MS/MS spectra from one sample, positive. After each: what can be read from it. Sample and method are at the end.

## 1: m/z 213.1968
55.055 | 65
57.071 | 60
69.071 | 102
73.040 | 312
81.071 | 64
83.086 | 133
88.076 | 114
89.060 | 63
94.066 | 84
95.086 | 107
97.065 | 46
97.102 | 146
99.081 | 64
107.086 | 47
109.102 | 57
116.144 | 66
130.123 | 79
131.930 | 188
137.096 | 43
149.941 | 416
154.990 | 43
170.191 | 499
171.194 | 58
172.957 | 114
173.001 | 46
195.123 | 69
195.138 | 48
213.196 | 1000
Ion C12H25N2O+, likely [M+H]+ of C12H24N2O; structure open. (p = 0.77). Elutes at 481 s.
Candidates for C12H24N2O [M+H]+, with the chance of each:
  CCCCCCCCC=CCNC(N)=O (in silico): 11%
  other: 89%
Peaks:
  m/z 55.055 C4H7+
  m/z 57.071 C4H9+
  m/z 69.071 C5H9+
  m/z 73.040 C2H5N2O+
  m/z 81.071 C6H9+
  m/z 83.086 C6H11+
  m/z 88.076 C4H10NO+
  m/z 94.066 C6H8N+
  m/z 95.086 C7H11+
  m/z 97.065 C6H9O+
  m/z 97.102 C7H13+
  m/z 99.081 C6H11O+
  m/z 107.086 C8H11+
  m/z 109.102 C8H13+
  m/z 116.144 C7H18N+
  m/z 130.123 C7H16NO+
  m/z 170.191 C11H24N+
  m/z 213.196 precursor

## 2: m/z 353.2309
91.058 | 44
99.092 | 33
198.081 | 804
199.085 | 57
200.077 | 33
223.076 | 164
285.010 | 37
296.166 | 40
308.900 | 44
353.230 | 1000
Composition C18H34NaO5+; not identified further. This ion alone may not settle the call. Elutes at 483 s.

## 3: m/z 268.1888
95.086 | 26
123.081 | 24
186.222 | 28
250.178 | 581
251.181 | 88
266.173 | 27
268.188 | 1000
Precursor loses H2O to 250.178. Ranked ion formulas (unconfirmed): C13H27NNaO3+ (64% of fragment height). Elutes at 494 s.

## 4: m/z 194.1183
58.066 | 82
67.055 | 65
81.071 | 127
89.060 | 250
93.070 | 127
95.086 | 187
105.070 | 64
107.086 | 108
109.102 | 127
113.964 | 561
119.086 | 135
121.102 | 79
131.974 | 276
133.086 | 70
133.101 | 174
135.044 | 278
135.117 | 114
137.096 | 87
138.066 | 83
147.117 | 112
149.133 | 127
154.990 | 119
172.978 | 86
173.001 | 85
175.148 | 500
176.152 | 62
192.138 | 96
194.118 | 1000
Composition C11H16NO2+; not identified further. Elutes at 496 s.

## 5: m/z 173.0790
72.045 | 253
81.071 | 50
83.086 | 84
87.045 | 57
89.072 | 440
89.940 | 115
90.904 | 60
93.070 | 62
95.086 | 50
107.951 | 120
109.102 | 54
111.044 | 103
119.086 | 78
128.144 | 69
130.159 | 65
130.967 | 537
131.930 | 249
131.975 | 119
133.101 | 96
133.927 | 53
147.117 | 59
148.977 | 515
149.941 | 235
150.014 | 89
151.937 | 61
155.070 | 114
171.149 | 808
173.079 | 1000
Tentative composition C6H14NaO4+. This spectrum alone may not be enough to confirm it. Much of the strong signal is not assigned to this ion. Elutes at 495 s.

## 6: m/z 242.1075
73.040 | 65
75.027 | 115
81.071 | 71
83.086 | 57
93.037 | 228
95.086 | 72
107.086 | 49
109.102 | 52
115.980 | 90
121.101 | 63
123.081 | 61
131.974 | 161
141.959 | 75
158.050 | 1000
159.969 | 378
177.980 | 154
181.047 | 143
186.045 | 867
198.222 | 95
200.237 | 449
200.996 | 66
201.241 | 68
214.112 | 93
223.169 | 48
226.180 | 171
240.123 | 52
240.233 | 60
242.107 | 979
Precursor loses C4H8 to 186.045. Fragments with one fitting formula: 123.081 C8H11O+, 121.101 C9H13+, 109.102 C8H13+, 95.086 C7H11+, 83.086 C6H11+, 81.071 C6H9+, 73.040 C2H5N2O+. Elutes at 495 s.

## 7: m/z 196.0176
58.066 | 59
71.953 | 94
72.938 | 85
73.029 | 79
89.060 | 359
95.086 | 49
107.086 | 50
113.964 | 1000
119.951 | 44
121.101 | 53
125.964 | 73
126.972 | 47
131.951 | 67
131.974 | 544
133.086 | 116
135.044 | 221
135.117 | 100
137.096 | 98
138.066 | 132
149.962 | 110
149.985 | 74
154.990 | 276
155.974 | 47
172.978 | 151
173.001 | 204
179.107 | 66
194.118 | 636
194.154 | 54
Likely iron adduct ion: FeC6H10N3O+. (p = 0.96). Elutes at 480 s.

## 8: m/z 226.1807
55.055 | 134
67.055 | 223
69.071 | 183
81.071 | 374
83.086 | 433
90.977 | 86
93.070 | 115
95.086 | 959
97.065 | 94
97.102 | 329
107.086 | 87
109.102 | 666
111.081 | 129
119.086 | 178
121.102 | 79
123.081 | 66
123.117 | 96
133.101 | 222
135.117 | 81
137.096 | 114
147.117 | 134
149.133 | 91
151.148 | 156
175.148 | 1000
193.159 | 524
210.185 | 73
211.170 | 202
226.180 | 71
Tentative composition C13H24NO2+. (p = 0.85). Elutes at 495 s.
Peaks:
  m/z 55.055 C4H7+
  m/z 67.055 C5H7+
  m/z 69.071 C5H9+
  m/z 81.071 C6H9+
  m/z 83.086 C6H11+
  m/z 93.070 C7H9+
  m/z 95.086 C7H11+
  m/z 97.065 C6H9O+
  m/z 97.102 C7H13+
  m/z 107.086 C8H11+
  m/z 109.102 C8H13+
  m/z 111.081 C7H11O+
  m/z 119.086 C9H11+
  m/z 121.102 C9H13+
  m/z 123.081 C8H11O+
  m/z 123.117 C9H15+
  m/z 133.101 C10H13+
  m/z 135.117 C10H15+
  m/z 137.096 C9H13O+
  m/z 147.117 C11H15+
  m/z 149.133 C11H17+
  m/z 151.148 C11H19+
  m/z 226.180 precursor

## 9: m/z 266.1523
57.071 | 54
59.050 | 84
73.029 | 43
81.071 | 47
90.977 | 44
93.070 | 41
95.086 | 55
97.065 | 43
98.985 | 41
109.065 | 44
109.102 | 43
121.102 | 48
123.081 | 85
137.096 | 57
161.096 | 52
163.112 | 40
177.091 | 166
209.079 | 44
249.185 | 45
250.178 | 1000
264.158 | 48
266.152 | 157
Composition C13H25KNO2+; not identified further. This ion alone may not settle the call. Elutes at 498 s.

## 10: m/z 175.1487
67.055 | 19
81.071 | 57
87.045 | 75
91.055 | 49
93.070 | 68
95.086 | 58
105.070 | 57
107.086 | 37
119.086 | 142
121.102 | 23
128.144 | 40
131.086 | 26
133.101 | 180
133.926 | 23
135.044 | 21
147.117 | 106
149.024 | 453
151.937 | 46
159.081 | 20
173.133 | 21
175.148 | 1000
Composition C13H19+; not identified further. This scan alone may not settle the call. (p = 0.97). Elutes at 494 s.
Peaks:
  m/z 67.055 C5H7+
  m/z 81.071 C6H9+
  m/z 91.055 C7H7+
  m/z 93.070 C7H9+
  m/z 95.086 C7H11+
  m/z 105.070 C8H9+
  m/z 107.086 C8H11+
  m/z 119.086 C9H11+
  m/z 121.102 C9H13+
  m/z 131.086 C10H11+
  m/z 133.101 C10H13+
  m/z 147.117 C11H15+
  m/z 175.148 precursor

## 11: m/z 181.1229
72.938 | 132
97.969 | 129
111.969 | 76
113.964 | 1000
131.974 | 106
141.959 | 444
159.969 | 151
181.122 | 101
Likely inorganic or metal-containing ion. (p = 0.80). Elutes at 497 s.

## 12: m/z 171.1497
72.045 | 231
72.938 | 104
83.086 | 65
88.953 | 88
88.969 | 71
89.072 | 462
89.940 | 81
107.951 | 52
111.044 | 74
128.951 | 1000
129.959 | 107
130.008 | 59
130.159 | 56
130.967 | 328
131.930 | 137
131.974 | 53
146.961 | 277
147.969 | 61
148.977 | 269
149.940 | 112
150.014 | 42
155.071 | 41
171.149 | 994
Tentative composition C9H19N2O+. This spectrum alone may not be enough to confirm it. Much of the strong signal is not assigned to this ion. Elutes at 498 s.

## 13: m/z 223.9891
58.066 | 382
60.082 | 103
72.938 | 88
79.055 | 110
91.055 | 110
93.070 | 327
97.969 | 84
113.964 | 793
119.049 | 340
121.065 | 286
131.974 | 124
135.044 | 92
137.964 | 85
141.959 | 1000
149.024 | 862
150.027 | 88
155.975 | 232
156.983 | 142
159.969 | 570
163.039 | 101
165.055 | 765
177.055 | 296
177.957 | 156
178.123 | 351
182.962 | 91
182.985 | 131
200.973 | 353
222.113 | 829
Not annotated. Elutes at 479 s.

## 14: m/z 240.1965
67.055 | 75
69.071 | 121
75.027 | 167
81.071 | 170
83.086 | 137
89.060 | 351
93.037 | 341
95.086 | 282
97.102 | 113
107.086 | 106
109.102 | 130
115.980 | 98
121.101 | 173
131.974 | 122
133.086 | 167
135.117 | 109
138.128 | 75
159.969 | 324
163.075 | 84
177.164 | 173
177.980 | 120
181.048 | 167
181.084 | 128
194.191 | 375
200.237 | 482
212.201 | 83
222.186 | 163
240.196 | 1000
Composition C14H26NO2+; not identified further. (p = 0.98). Elutes at 485 s.
Peaks:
  m/z 67.055 C5H7+
  m/z 69.071 C5H9+
  m/z 81.071 C6H9+
  m/z 83.086 C6H11+
  m/z 95.086 C7H11+
  m/z 97.102 C7H13+
  m/z 107.086 C8H11+
  m/z 109.102 C8H13+
  m/z 121.101 C9H13+
  m/z 135.117 C10H15+
  m/z 177.164 C13H21+
  m/z 194.191 C13H24N+
  m/z 212.201 C13H26NO+
  m/z 222.186 C14H24NO+
  m/z 240.196 precursor

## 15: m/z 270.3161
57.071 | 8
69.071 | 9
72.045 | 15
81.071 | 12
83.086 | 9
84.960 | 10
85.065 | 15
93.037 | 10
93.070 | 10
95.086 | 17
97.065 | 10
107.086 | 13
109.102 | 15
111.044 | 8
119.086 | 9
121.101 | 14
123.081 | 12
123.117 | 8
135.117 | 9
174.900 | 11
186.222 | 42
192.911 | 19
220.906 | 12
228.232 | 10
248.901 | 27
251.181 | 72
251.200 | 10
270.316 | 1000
Tentative composition C18H40N+. Elutes at 496 s.

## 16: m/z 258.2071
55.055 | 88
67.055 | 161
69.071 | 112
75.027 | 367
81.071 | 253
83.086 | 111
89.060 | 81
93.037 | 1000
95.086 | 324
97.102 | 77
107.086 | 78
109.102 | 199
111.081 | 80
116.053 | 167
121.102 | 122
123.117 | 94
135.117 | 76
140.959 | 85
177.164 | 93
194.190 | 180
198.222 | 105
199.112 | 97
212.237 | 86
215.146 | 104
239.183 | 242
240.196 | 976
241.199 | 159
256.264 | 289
Composition C14H28NO3+; not identified further. (p = 0.99). Elutes at 485 s.
Peaks:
  m/z 55.055 C4H7+
  m/z 67.055 C5H7+
  m/z 69.071 C5H9+
  m/z 81.071 C6H9+
  m/z 83.086 C6H11+
  m/z 95.086 C7H11+
  m/z 97.102 C7H13+
  m/z 107.086 C8H11+
  m/z 109.102 C8H13+
  m/z 111.081 C7H11O+
  m/z 121.102 C9H13+
  m/z 123.117 C9H15+
  m/z 135.117 C10H15+
  m/z 177.164 C13H21+
  m/z 194.190 C13H24N+
  m/z 240.196 C14H26NO2+

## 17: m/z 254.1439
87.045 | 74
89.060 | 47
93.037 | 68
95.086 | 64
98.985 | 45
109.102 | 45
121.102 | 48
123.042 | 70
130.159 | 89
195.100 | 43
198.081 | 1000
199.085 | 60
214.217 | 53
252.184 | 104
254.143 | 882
[M+H]+ of C11H19N5S; best candidate, uncertain: Irgarol, CSc1nc(NC2CC2)nc(NC(C)(C)C)n1. Class: Triazines. (p = 0.61). Elutes at 497 s.
Candidates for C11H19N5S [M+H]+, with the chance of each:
  Irgarol, CSc1nc(NC2CC2)nc(NC(C)(C)C)n1: 61%
  other: 39%
Peaks:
  m/z 95.086 C7H11+
  m/z 109.102 C8H13+
  m/z 198.081 C7H12N5S+
  m/z 254.143 precursor

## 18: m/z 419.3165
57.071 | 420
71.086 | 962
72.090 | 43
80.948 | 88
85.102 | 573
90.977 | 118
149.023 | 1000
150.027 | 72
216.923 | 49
Ion C26H43O4+, likely [M+H]+ of C26H42O4; structure open. Class: Benzene and substituted derivatives. (p = 0.96). Elutes at 496 s.
Candidates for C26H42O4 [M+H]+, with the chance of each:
  Diisononyl phthalate, CC(C)CCCCCCOC(=O)c1ccccc1C(=O)OCCCCCCC(C)C: 30%
  Bis(3,5,5-trimethylhexyl) phthalate, CC(CCOC(=O)c1ccccc1C(=O)OCCC(C)CC(C)(C)C)CC(C)(C)C: 5%
  bis(2,4-dimethylheptyl) benzene-1,2-dicarboxylate, CCCC(C)CC(C)COC(=O)c1ccccc1C(=O)OCC(C)CC(C)CCC: 3%
  other: 62%
Peaks:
  m/z 57.071 C4H9+
  m/z 71.086 C5H11+
  m/z 85.102 C6H13+
  m/z 149.023 C8H5O3+

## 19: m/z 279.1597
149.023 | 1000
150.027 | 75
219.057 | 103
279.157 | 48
Ion C16H23O4+, likely [M+H]+ of C16H22O4; structure open. This scan alone may not settle the call. (p = 0.93). Elutes at 496 s.
Candidates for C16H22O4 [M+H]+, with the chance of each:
  Dibutyl phthalate, CCCCOC(=O)c1ccccc1C(=O)OCCCC: 14%
  Alpiniaterpene A, C=C1CCC(C(C)C(=O)O)C2C=C(C(=O)OC)CCC12: 4%
  other: 82%
Peaks:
  m/z 149.023 C8H5O3+
  m/z 279.157 precursor

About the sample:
Mass spectrometer: Q Exactive HF-X
Run type: blank
Method: positive mode, MS2, Q Exactive HF-X
Dataset: DOM Interlab-LCMS 2021 - lab 18
